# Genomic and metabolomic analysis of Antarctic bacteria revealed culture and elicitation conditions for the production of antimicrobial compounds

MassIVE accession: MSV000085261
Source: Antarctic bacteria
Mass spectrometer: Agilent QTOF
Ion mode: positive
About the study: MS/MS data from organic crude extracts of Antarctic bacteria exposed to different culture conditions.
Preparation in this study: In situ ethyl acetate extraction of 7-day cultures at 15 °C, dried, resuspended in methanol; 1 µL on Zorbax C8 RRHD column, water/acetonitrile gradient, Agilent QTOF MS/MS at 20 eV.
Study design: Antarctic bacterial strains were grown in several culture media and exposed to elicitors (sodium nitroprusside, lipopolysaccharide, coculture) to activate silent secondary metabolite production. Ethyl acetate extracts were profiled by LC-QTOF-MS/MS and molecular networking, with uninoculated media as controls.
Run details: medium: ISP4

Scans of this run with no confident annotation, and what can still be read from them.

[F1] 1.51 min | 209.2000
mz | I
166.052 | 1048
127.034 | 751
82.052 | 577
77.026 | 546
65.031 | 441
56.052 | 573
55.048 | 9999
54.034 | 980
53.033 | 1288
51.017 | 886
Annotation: Composition C13H25N2+; not identified further. This scan alone may not settle the call. Much of the strong signal is not assigned to this ion.

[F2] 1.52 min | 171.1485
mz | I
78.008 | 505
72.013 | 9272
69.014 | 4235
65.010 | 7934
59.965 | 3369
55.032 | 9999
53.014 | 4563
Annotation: Composition C9H19N2O+; not identified further. This scan alone may not settle the call. Much of the strong signal is not assigned to this ion.

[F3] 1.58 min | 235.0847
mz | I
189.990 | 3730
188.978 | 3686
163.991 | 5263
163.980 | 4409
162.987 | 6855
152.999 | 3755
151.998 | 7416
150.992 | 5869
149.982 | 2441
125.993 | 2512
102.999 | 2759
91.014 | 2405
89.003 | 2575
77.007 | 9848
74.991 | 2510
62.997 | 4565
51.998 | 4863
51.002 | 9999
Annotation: Tentative composition C15H11N2O+. This scan alone may not settle the call. Much of the strong signal is not assigned to this ion.

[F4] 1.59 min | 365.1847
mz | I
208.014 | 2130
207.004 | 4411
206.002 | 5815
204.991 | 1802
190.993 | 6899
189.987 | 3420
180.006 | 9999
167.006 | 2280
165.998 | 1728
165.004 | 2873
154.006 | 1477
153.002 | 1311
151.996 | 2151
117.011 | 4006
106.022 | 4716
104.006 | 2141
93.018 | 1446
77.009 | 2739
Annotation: Tentative composition C22H25N2O3+. This scan alone may not settle the call. Much of the strong signal is not assigned to this ion.

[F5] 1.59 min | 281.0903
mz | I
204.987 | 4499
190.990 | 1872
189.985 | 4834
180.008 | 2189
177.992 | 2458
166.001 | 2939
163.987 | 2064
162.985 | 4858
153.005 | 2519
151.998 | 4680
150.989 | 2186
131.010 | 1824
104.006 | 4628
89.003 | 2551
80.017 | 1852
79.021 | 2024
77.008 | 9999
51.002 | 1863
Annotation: Composition C16H13N2O3+; not identified further. This scan alone may not settle the call. Much of the strong signal is not assigned to this ion.

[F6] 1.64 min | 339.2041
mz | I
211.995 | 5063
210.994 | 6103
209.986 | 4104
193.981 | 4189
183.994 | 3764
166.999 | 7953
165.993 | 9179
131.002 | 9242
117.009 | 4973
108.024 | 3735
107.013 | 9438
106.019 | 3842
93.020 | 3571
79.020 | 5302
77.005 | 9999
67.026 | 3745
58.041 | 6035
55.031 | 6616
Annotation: Tentative composition C21H27N2O2+. This scan alone may not settle the call. Much of the strong signal is not assigned to this ion.

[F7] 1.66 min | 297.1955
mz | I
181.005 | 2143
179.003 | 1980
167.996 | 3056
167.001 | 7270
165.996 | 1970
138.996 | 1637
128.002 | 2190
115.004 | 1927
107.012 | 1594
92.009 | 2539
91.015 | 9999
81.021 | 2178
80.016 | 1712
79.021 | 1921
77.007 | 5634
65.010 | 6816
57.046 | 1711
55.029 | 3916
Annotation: Tentative composition C19H25N2O+. This scan alone may not settle the call. Much of the strong signal is not assigned to this ion.

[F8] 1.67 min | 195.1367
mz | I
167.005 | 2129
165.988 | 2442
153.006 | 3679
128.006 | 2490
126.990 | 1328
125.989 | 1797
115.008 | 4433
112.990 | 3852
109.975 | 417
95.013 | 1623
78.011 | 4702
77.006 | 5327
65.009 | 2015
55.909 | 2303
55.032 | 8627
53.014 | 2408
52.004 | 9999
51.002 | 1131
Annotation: Tentative composition C12H19O2+. This scan alone may not settle the call. Much of the strong signal is not assigned to this ion.

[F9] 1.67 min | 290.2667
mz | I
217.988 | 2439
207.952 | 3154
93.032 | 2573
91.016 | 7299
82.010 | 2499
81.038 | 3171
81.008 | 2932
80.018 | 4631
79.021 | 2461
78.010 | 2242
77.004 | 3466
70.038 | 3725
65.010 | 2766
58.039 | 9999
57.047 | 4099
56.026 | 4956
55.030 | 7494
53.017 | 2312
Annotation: Tentative composition C16H36NO3+. This scan alone may not settle the call. Much of the strong signal is not assigned to this ion.

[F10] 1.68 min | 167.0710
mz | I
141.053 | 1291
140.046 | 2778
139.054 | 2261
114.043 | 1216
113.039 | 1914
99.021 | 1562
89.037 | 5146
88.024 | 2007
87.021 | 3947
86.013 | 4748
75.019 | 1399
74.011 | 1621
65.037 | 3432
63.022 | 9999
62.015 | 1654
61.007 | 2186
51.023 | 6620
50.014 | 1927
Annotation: Losses from the precursor: 3 H2O to 113.039. Formula candidates: C9H11O3+ 0.52. Under C9H11O3+: peaks explained: 141.053 C7H9O3+, 113.039 C9H5+, 89.037 C7H5+, 65.037 C5H5+, 63.022 C5H3+, 51.023 C4H3+. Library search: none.

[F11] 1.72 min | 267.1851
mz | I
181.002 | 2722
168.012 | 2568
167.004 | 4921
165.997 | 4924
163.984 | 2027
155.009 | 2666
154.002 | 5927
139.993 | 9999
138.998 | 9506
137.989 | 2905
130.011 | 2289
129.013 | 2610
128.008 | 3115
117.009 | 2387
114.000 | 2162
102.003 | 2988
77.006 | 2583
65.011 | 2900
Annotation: Tentative composition C18H23N2+. This scan alone may not settle the call. Much of the strong signal is not assigned to this ion.

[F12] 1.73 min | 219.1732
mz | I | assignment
189.069 | 1182 | 
164.063 | 595 | 
129.064 | 1479 | 
128.062 | 2365 | 
117.067 | 996 | 
115.052 | 5297 | 
107.047 | 607 | 
105.065 | 1127 | 
91.054 | 9999 | C7H7+
89.038 | 856 | C7H5+
79.052 | 3327 | 
78.042 | 979 | 
77.038 | 6952 | C6H5+
75.021 | 1258 | 
69.984 | 611 | 
65.039 | 5790 | C5H5+
53.039 | 989 | C4H5+
51.023 | 4643 | C4H3+
Annotation: Ion C15H23O+, likely [M+H]+ of C15H22O; structure open. This scan alone may not settle the call.

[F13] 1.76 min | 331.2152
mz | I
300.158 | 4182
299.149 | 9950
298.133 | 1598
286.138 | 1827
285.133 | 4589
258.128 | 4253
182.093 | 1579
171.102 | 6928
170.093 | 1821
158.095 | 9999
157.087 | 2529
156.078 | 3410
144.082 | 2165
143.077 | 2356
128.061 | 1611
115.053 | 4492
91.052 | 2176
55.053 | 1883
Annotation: Tentatively CN1C(=CC2=[N+](C)c3ccccc3C2(C)C)C(C)(C)c2ccccc21 (C23H27N2, [M]+). Much of the strong signal is not assigned to this ion.

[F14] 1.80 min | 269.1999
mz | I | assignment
169.082 | 881 | 
168.067 | 721 | 
167.073 | 1146 | 
166.062 | 964 | 
156.077 | 1026 | 
130.065 | 919 | C9H8N+
108.067 | 1316 | 
107.059 | 8681 | C6H7N2+
93.055 | 1421 | 
92.050 | 842 | C6H6N+
91.051 | 740 | 
81.055 | 961 | 
80.048 | 9999 | C5H6N+
77.038 | 969 | C6H5+ phenyl
66.045 | 1654 | 
65.038 | 1032 | C5H5+
63.022 | 1452 | C5H3+
53.039 | 995 | C4H5+
Annotation: [M+H]+ of C18H24N2, probably 6PPD, CC(C)CC(C)Nc1ccc(Nc2ccccc2)cc1. Likely class: Organonitrogen compounds.
Ranked candidates for C18H24N2 [M+H]+: 6PPD, CC(C)CC(C)Nc1ccc(Nc2ccccc2)cc1: 0.87; 4-N-hexan-2-yl-1-N-phenylbenzene-1,4-diamine, CCCCC(C)Nc1ccc(Nc2ccccc2)cc1: 0.04; none of these: 0.09

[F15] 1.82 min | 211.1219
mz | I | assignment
167.073 | 2367 | 
166.062 | 5165 | 
141.048 | 1278 | 
140.048 | 3186 | C10H6N+
139.054 | 8866 | C11H7+
118.065 | 3801 | C8H8N+
116.054 | 1487 | 
115.054 | 2939 | C9H7+
91.053 | 4074 | C7H7+
89.037 | 2291 | C7H5+
80.051 | 1457 | C5H6N+
79.050 | 1827 | 
78.040 | 1495 | 
77.037 | 8671 | C6H5+
65.037 | 2951 | C5H5+
52.028 | 1356 | 
51.023 | 9999 | C4H3+
50.015 | 1266 | 
Annotation: Ion C14H15N2+, likely [M+H]+ of C14H14N2; structure open.
Ranked candidates for C14H14N2 [M+H]+: N,N-diphenylaziridin-1-amine, c1ccc(N(c2ccccc2)N2CC2)cc1: 0.07; 2-ethenyl-1,1-diphenylhydrazine, C=CNN(c1ccccc1)c1ccccc1: 0.05; none of these: 0.88

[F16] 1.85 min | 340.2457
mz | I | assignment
141.068 | 1074 | 
105.068 | 996 | C8H9+
95.082 | 1615 | 
91.062 | 1170 | 
91.052 | 3149 | 
88.038 | 790 | C3H6NO2+
81.069 | 4118 | C6H9+
80.054 | 1093 | 
79.052 | 1911 | 
77.036 | 1241 | 
70.072 | 771 | 
69.070 | 3942 | C5H9+
67.053 | 7109 | C5H7+
60.044 | 9999 | C2H6NO+
57.032 | 1907 | C3H5O+
56.048 | 2328 | C3H6N+
55.053 | 7104 | C4H7+
55.017 | 771 | C3H3O+
Annotation: Ion C19H34NO4+, likely [M+H]+ of C19H33NO4; structure open.

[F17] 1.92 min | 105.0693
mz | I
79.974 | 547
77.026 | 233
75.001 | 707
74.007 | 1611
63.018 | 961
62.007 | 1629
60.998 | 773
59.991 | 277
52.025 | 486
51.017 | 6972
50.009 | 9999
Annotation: Composition C8H9+; not identified further. Much of the strong signal is not assigned to this ion.

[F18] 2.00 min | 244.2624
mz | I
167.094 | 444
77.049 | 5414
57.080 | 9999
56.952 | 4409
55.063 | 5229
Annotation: Tentative composition C15H34NO+. Much of the strong signal is not assigned to this ion.

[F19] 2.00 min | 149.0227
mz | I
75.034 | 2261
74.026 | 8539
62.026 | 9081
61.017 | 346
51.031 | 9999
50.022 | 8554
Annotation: Tentative composition C8H5O3+. This scan alone may not settle the call. Much of the strong signal is not assigned to this ion.

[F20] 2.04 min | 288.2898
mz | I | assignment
265.714 | 229 | 
253.751 | 538 | 
214.188 | 521 | 
148.105 | 553 | 
88.074 | 789 | C4H10NO+
71.069 | 1406 | 
70.064 | 9999 | C4H8N+
69.052 | 1009 | 
68.049 | 720 | C4H6N+
58.067 | 1183 | C3H8N+
57.069 | 6362 | C4H9+
56.049 | 909 | C3H6N+
55.053 | 966 | C4H7+
55.041 | 1509 | 
54.034 | 379 | 
Annotation: Tentative composition C17H38NO2+.
Ranked candidates for C17H34O2 [M+NH4]+: Isopropyl myristate, CCCCCCCCCCCCCC(=O)OC(C)C: 0.14; 7-Methyloctyl octanoate, CCCCCCCC(=O)OCCCCCCC(C)C: 0.06; Nonyl octanoate, CCCCCCCCCOC(=O)CCCCCCC: 0.05; octyl 7-methyloctanoate, CCCCCCCCOC(=O)CCCCCC(C)C: 0.05; none of these: 0.70

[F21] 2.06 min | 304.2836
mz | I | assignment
219.089 | 334 | 
181.075 | 633 | 
176.062 | 684 | 
145.069 | 461 | 
94.062 | 439 | 
91.052 | 634 | 
88.075 | 5844 | C4H10NO+
81.055 | 328 | 
74.060 | 3166 | C3H8NO+
72.080 | 1338 | C4H10N+
60.044 | 1339 | C2H6NO+
58.066 | 1171 | C3H8N+
57.068 | 8295 | C4H9+
56.049 | 9999 | C3H6N+
55.040 | 839 | 
Annotation: Ion C17H38NO3+, likely [M+H]+ of C17H37NO3; structure open.
Ranked candidates for C17H37NO3 [M+H]+: N,N-bis(2-hydroxyethyl)tridecan-1-amine oxide, CCCCCCCCCCCCC[N+]([O-])(CCO)CCO: 0.12; CCCCCCCCCCCC[N+]([O-])(CCO)CCCO (in silico): 0.03; none of these: 0.85

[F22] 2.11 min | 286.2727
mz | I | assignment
275.703 | 2827 | 
196.081 | 897 | 
139.048 | 1656 | 
129.066 | 3452 | 
128.061 | 1203 | 
101.074 | 1211 | 
74.063 | 2885 | 
70.067 | 2536 | 
69.927 | 429 | 
69.050 | 2247 | 
60.044 | 3913 | C2H6NO+
59.067 | 1929 | 
58.065 | 9999 | C3H8N+
57.067 | 7787 | 
56.048 | 7304 | C3H6N+
55.053 | 4885 | C4H7+
55.041 | 3767 | 
Annotation: Ion C17H36NO2+, likely [M+H]+ of C17H35NO2; structure open.

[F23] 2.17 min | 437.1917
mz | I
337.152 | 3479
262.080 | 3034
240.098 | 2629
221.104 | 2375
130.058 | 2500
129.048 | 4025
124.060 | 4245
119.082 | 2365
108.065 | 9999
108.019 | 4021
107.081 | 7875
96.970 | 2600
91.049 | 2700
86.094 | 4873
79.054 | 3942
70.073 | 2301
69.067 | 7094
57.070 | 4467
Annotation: Tentative composition C24H30NaO6+. This scan alone may not settle the call. Much of the strong signal is not assigned to this ion.

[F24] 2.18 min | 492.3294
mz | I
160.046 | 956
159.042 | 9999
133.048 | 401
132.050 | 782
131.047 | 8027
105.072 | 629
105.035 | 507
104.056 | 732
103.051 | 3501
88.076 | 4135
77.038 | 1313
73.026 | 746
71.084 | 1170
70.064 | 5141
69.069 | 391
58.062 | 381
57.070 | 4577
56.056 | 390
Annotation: Fragments with one fitting formula: 88.076 C4H10NO+, 71.084 C5H11+, 70.064 C4H8N+, 57.070 C4H9+. Formula: undetermined. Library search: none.

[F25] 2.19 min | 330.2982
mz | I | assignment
254.263 | 824 | 
159.099 | 1169 | 
158.093 | 602 | 
157.086 | 1124 | C8H13O3+
153.064 | 862 | 
131.062 | 965 | 
115.052 | 1749 | 
114.092 | 1071 | C6H12NO+
106.062 | 1290 | 
91.052 | 1667 | C7H7+
88.075 | 1728 | C4H10NO+
87.043 | 9999 | C4H7O2+
68.050 | 2235 | C4H6N+
60.043 | 628 | C2H6NO+
58.061 | 1369 | 
57.069 | 2446 | C4H9+
56.050 | 742 | C3H6N+
55.053 | 1322 | C4H7+
Annotation: Tentative composition C19H40NO3+.
